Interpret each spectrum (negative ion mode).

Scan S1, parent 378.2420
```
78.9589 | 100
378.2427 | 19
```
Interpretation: Probably SPBP 18:1;O2, C18H38NO5P, as [M-H]-. Confidence 0.72.

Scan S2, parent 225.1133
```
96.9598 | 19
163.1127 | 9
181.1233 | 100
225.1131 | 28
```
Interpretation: Ranked ion formulas (unconfirmed): C12H17O4- (score 0.55, explains 40%). If right, neutral C12H18O4, [M-H]-. Precursor loses CO2 to 181.1233.

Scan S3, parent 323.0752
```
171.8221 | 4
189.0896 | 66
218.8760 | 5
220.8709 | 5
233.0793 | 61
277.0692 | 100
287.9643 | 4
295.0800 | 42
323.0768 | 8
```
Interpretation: Precursor loses CO to 295.0800, CH2O2 to 277.0692.

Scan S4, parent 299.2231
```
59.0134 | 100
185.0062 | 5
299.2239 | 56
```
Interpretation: Likely formula C17H32O4 ([M-H]-, ion C17H31O4-). Confidence 0.86.

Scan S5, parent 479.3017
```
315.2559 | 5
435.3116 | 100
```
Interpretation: Best ion formula, uncertain: C27H43O7-. Confidence 0.74.

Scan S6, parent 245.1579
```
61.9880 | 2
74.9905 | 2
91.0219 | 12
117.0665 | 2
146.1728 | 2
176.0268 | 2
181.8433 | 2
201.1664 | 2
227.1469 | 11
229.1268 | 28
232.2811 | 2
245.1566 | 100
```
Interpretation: Ranked ion formulas (unconfirmed): C13H25O2S- (score 0.86, explains 59%). If right, neutral C13H26O2S, [M-H]-. Precursor loses H2O to 227.1469.

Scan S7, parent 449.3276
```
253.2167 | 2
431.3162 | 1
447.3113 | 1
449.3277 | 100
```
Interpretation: Likely formula C27H46O5 ([M-H]-, ion C27H45O5-). Confidence 0.76.
Structure candidates for C27H46O5 [M-H]-, most likely first: 0.07 CCC1C(O)C2C3CCC(C(C)CCC(=O)O)C3(C)CC(O)C2C2(C)CCC(O)CC12C; 0.04 CCC1C(O)C2C3CCC(C(C)CCCC(=O)O)C3(C)CC(O)C2C2(C)CCC(O)CC12; 0.89 something else

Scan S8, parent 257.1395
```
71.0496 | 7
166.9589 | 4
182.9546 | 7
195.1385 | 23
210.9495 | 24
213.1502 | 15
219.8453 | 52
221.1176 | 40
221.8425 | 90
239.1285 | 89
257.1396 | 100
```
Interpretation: Assigned ions: 239.1285 C13H19O4-, 221.1176 C13H17O3-, 213.1502 C12H21O3-, 195.1385 C12H19O2-. Likely formula C13H22O5 ([M-H]-, ion C13H21O5-). Likely class: Fatty Acyls. Confidence 1.00.
Structure candidates for C13H22O5 [M-H]-, most likely first: 0.11 O=C(O)CCCCCCCCC(=O)CCC(=O)O (in silico); 0.04 7-oxotridecanedioic acid, O=C(O)CCCCCC(=O)CCCCCC(=O)O; 0.04 6-oxotridecanedioic acid, O=C(O)CCCCCCC(=O)CCCCC(=O)O; 0.81 something else

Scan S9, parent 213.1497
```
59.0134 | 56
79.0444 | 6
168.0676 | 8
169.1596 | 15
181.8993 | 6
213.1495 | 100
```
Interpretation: Likely formula C12H22O3 ([M-H]-, ion C12H21O3-). Confidence 0.90.

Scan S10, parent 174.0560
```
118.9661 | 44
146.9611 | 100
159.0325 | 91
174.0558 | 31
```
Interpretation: Ion formula C10H8NO2-; adduct and structure open. Much of the strong signal is not assigned to this ion.

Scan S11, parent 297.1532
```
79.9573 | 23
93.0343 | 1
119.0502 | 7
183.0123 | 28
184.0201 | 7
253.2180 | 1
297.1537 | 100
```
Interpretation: Peaks explained: 183.0123 C8H7O3S-, 119.0502 C8H7O-, 93.0343 C6H5O-. Tentatively 4-decan-3-ylbenzenesulfonic acid, CCCCCCCC(CC)c1ccc(S(=O)(=O)O)cc1 or a related isomer (C16H26O3S, [M-H]-). Confidence 0.51.
Structure candidates for C16H26O3S [M-H]-, most likely first: 0.26 4-decan-3-ylbenzenesulfonic acid, CCCCCCCC(CC)c1ccc(S(=O)(=O)O)cc1; 0.13 4-decan-5-ylbenzenesulfonic acid, CCCCCC(CCCC)c1ccc(S(=O)(=O)O)cc1; 0.10 C10-LAS, CCCCCCC(CCC)c1ccc(S(=O)(=O)O)cc1; 0.09 4-decan-2-ylbenzenesulfonic acid, CCCCCCCCC(C)c1ccc(S(=O)(=O)O)cc1; 0.42 something else

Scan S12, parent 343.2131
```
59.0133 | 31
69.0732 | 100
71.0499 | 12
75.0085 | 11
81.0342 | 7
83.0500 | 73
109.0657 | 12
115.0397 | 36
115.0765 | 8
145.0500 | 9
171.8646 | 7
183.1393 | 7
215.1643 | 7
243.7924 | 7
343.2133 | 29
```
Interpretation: Unassigned.

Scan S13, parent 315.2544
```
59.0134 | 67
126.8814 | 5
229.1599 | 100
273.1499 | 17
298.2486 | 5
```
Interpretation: Best ion formula, uncertain: C18H35O4-. Much of the strong signal is not assigned to this ion.

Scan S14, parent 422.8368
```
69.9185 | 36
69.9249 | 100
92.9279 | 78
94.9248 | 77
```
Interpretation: Likely inorganic or metal-containing ion. Confidence 0.65.

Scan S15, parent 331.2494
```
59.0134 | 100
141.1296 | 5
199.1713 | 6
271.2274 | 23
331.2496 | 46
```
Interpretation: Assigned ions: 271.2274 C16H31O3-, 59.0134 C2H3O2-. Best ion formula, uncertain: C18H35O5-. Confidence 0.89.

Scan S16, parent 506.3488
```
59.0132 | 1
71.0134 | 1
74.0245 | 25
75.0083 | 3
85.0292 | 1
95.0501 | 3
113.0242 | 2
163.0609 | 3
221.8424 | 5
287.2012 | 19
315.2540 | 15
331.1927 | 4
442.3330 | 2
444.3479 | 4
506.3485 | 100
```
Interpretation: Assigned ions: 315.2540 C18H35O4-, 287.2012 C19H27O2-, 74.0245 C2H4NO2-. Likely formula C29H49NO6 ([M-H]-, ion C29H48NO6-). Confidence 0.82.

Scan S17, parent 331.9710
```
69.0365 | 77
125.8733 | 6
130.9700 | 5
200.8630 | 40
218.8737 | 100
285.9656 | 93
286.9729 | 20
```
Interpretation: Likely inorganic or metal-containing ion. Confidence 0.80.

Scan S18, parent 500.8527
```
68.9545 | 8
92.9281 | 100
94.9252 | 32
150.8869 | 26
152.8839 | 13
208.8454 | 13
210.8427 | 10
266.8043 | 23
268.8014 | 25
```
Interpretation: Likely inorganic or metal-containing ion. Confidence 0.80.

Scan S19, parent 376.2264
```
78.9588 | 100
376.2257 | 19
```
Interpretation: Ranked ion formulas (unconfirmed): C18H35NO5P- (score 0.27, explains 47%).
